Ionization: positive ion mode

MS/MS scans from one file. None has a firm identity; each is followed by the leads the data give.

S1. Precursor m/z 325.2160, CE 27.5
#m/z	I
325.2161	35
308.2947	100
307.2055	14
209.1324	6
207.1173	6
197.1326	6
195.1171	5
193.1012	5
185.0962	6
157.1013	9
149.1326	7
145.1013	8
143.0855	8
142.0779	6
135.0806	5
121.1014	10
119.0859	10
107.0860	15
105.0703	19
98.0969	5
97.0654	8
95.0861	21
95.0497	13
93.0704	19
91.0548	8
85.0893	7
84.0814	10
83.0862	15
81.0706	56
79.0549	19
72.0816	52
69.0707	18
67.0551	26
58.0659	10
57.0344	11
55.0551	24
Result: Ion formula probably C22H29O2+. Estimated probability 0.88.
Fragment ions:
  55.0551 C4H7+
  57.0344 C3H5O+
  67.0551 C5H7+
  69.0707 C5H9+
  79.0549 C6H7+
  81.0706 C6H9+
  83.0862 C6H11+
  91.0548 C7H7+
  93.0704 C7H9+
  95.0497 C6H7O+
  95.0861 C7H11+
  97.0654 C6H9O+
  105.0703 C8H9+
  107.0860 C8H11+
  119.0859 C9H11+
  121.1014 C9H13+
  135.0806 C9H11O+ loss of C13H18O
  143.0855 C11H11+ loss of C11H18O2
  145.1013 C11H13+ loss of C11H16O2
  149.1326 C11H17+ loss of C11H12O2
  157.1013 C12H13+ loss of C10H16O2
  185.0962 C13H13O+ loss of C9H16O
  193.1012 C15H13+ loss of C7H16O2
  195.1171 C15H15+ loss of C7H14O2
  197.1326 C15H17+ loss of C7H12O2
  207.1173 C16H15+ loss of C6H14O2
  209.1324 C16H17+ loss of C6H12O2
  307.2055 C22H27O+ loss of H2O
  325.2161 C22H29O2+ precursor

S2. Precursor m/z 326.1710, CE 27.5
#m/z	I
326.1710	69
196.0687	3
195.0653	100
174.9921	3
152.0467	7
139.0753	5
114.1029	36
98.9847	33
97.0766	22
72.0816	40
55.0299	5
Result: Tentatively 4-(diaminomethylideneamino)butyl 3,4,5-trimethoxybenzoate, COc1cc(C(=O)OCCCCN=C(N)N)cc(OC)c1OC (C15H23N3O5, [M+H]+). Class: Benzene and substituted derivatives. Estimated probability 0.67.
Candidates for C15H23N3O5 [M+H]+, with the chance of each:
  4-(diaminomethylideneamino)butyl 3,4,5-trimethoxybenzoate, COc1cc(C(=O)OCCCCN=C(N)N)cc(OC)c1OC, p=67%
  other, p=33%
Fragment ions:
  55.0299 C2H3N2+
  72.0816 C4H10N+
  97.0766 C5H9N2+
  114.1029 C5H12N3+
  139.0753 C8H11O2+ loss of C7H13N3O3
  195.0653 C10H11O4+ loss of C5H13N3O
  326.1710 C15H24N3O5+ precursor

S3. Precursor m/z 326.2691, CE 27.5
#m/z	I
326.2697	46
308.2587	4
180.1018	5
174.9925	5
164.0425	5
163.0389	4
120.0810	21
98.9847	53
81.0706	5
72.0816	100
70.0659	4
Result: C19H36NO3+; most likely C19H35NO3 as [M+H]+. No structure assigned. Estimated probability 0.72.
Fragment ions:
  72.0816 C4H10N+
  81.0706 C6H9+
  120.0810 C8H10N+
  308.2587 C19H34NO2+ loss of H2O
  326.2697 C19H36NO3+ precursor

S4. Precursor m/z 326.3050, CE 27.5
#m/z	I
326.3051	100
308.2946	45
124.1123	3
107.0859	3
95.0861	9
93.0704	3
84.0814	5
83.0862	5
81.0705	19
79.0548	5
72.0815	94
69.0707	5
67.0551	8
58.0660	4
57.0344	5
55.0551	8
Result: C20H40NO2+; most likely C20H39NO2 as [M+H]+. No structure assigned. Estimated probability 0.84.
Fragment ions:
  55.0551 C4H7+
  57.0344 C3H5O+
  67.0551 C5H7+
  69.0707 C5H9+
  72.0815 C4H10N+
  79.0548 C6H7+
  81.0705 C6H9+
  83.0862 C6H11+
  84.0814 C5H10N+
  95.0861 C7H11+
  308.2946 C20H38NO+ loss of H2O
  326.3051 C20H40NO2+ precursor

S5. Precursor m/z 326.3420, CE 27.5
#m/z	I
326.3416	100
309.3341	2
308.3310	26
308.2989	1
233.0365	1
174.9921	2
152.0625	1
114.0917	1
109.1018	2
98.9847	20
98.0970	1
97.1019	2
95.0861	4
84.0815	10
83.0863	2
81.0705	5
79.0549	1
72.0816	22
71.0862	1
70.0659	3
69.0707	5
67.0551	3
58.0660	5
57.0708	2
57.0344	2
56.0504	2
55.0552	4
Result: C21H44NO+; most likely C21H43NO as [M+H]+. No structure assigned. Estimated probability 0.80.
Candidates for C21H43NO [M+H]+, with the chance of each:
  1-[[(Z)-octadec-9-enyl]amino]propan-2-ol, CCCCCCCCC=CCCCCCCCCNCC(C)O, p=31%
  1-(methylamino)icos-11-en-2-ol, CCCCCCCCC=CCCCCCCCCC(O)CNC, p=4%
  other, p=65%
Fragment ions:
  55.0552 C4H7+
  56.0504 C3H6N+
  57.0344 C3H5O+
  57.0708 C4H9+
  58.0660 C3H8N+
  67.0551 C5H7+
  69.0707 C5H9+
  70.0659 C4H8N+
  72.0816 C4H10N+
  81.0705 C6H9+
  83.0863 C6H11+
  84.0815 C5H10N+
  95.0861 C7H11+
  97.1019 C7H13+
  109.1018 C8H13+
  308.3310 C21H42N+ loss of H2O
  326.3416 C21H44NO+ precursor

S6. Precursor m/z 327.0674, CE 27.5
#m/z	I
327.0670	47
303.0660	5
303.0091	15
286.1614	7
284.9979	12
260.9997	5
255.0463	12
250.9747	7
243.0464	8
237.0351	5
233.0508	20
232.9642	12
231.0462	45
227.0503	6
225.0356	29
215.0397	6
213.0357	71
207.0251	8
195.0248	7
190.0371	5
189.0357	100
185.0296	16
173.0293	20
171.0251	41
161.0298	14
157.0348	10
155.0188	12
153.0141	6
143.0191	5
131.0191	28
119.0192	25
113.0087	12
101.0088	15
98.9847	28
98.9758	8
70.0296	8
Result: Formula candidates: C9H15N2O11+ (65% of fragment height).

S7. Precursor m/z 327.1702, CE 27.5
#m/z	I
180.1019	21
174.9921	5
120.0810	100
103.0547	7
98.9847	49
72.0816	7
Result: Likely COC(=O)C(Cc1ccccc1)NC(=O)C(N)Cc1ccccc1 or a close isomer (C19H22N2O3, [M+H]+). Class: Carboxylic acids and derivatives. Estimated probability 0.75.
Candidates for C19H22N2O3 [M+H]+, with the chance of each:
  COC(=O)C(Cc1ccccc1)NC(=O)C(N)Cc1ccccc1, p=75%
  other, p=25%
Fragment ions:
  72.0816 C4H10N+
  103.0547 C8H7+
  120.0810 C8H10N+
  180.1019 C10H14NO2+ loss of C9H9NO

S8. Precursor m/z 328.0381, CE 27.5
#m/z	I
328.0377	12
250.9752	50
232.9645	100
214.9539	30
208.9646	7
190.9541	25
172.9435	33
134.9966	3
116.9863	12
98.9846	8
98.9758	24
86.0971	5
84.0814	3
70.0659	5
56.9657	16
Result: Likely inorganic or metal-containing ion. Estimated probability 0.80.

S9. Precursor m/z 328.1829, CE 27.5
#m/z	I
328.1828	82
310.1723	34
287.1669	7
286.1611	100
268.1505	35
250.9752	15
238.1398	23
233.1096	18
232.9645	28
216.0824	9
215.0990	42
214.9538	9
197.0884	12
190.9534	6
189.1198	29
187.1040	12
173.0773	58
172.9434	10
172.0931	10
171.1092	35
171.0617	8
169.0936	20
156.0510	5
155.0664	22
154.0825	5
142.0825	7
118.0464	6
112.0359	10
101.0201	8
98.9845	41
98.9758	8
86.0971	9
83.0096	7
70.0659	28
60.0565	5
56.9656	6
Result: Precursor loses H2O to 310.1723. By mass alone: 86.0971 C5H12N+.

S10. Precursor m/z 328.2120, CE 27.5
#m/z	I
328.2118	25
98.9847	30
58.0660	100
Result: Ion formula probably C17H30NO5+. Estimated probability 0.51.
Fragment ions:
  58.0660 C3H8N+
  328.2118 C17H30NO5+ precursor

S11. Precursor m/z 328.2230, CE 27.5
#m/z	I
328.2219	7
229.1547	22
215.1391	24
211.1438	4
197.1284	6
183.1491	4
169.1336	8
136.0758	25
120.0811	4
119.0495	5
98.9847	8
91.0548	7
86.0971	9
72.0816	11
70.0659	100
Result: [M+H]+ of C16H29N3O4; a weak lead is Ile-Pro-Val, CCC(C)C(N)C(=O)N1CCCC1C(=O)NC(C(=O)O)C(C)C or something close to it. Estimated probability 0.52.
Fragment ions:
  70.0659 C4H8N+
  72.0816 C4H10N+
  86.0971 C5H12N+
  91.0548 C7H7+
  119.0495 C8H7O+
  136.0758 C8H10NO+ loss of C8H20N2O3
  169.1336 C9H17N2O+ loss of C7H13NO3
  183.1491 C10H19N2O+ loss of C6H11NO3
  197.1284 C10H17N2O2+ loss of C6H13NO2
  215.1391 C10H19N2O3+ loss of C6H11NO
  229.1547 C11H21N2O3+ loss of C5H9NO
  328.2219 C16H30N3O4+ precursor

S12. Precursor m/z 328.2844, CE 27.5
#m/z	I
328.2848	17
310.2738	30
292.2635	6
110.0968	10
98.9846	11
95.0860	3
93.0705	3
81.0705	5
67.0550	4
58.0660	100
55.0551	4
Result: C19H38NO3+; most likely C19H37NO3 as [M+H]+. No structure assigned. Estimated probability 0.84.
Fragment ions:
  58.0660 C3H8N+
  67.0550 C5H7+
  81.0705 C6H9+
  110.0968 C7H12N+
  292.2635 C19H34NO+ loss of 2 H2O
  310.2738 C19H36NO2+ loss of H2O
  328.2848 C19H38NO3+ precursor

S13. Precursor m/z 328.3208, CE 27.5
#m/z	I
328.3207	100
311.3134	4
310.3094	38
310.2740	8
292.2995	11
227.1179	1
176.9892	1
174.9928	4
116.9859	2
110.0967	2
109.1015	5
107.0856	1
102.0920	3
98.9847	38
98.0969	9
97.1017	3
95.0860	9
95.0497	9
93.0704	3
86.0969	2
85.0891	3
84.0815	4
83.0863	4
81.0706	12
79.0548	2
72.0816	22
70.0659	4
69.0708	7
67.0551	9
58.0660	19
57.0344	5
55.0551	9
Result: Precursor loses 2 H2O to 292.2995. By mass alone: 110.0967 C7H12N+, 109.1015 C8H13+, 102.0920 C5H12NO+, 98.0969 C6H12N+, 97.1017 C7H13+, 95.0860 C7H11+, 95.0497 C6H7O+, 93.0704 C7H9+, 81.0706 C6H9+, 79.0548 C6H7+.

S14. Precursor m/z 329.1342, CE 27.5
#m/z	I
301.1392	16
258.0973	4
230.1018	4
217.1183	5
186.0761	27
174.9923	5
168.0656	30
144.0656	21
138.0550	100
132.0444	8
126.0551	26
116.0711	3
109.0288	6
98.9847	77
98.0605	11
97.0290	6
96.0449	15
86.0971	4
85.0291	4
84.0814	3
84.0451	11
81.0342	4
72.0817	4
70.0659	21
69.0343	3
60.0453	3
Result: Precursor loses CO to 301.1392, C8H13NO5 to 126.0551. By mass alone: 168.0656 C8H10NO3+, 144.0656 C6H10NO3+, 138.0550 C7H8NO2+, 126.0551 C6H8NO2+, 109.0288 C6H5O2+, 98.0605 C5H8NO+, 97.0290 C5H5O2+, 96.0449 C5H6NO+, 84.0451 C4H6NO+.

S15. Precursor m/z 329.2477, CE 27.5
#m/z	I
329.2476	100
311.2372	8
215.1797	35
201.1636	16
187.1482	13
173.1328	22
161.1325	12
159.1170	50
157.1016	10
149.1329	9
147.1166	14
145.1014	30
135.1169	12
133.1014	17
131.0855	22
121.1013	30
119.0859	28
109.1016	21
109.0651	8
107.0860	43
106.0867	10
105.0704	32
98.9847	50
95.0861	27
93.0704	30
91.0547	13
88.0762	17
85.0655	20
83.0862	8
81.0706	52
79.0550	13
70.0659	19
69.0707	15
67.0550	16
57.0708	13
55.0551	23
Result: Precursor loses H2O to 311.2372. By mass alone: 173.1328 C13H17+, 161.1325 C12H17+, 159.1170 C12H15+, 157.1016 C12H13+, 149.1329 C11H17+, 145.1014 C11H13+, 135.1169 C10H15+, 133.1014 C10H13+, 131.0855 C10H11+, 121.1013 C9H13+, 119.0859 C9H11+, 109.1016 C8H13+, 109.0651 C7H9O+, 107.0860 C8H11+, 106.0867 C4H12NO2+, 105.0704 C8H9+, 95.0861 C7H11+, 93.0704 C7H9+, 91.0547 C7H7+, 88.0762 C4H10NO+, 83.0862 C6H11+.

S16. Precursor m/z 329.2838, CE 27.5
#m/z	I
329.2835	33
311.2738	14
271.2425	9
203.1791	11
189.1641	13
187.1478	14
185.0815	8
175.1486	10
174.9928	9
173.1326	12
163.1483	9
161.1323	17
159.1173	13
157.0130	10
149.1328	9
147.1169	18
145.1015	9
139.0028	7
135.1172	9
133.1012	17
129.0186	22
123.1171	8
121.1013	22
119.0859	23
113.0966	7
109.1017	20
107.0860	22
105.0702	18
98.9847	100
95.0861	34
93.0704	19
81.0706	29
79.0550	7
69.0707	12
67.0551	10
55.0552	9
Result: Precursor loses H2O to 311.2738. By mass alone: 173.1326 C13H17+, 163.1483 C12H19+, 161.1323 C12H17+, 159.1173 C12H15+, 149.1328 C11H17+, 147.1169 C11H15+, 145.1015 C11H13+, 135.1172 C10H15+, 133.1012 C10H13+, 129.0186 C5H5O4+, 123.1171 C9H15+, 121.1013 C9H13+, 119.0859 C9H11+, 113.0966 C7H13O+, 109.1017 C8H13+, 107.0860 C8H11+, 105.0702 C8H9+, 95.0861 C7H11+, 93.0704 C7H9+, 81.0706 C6H9+.
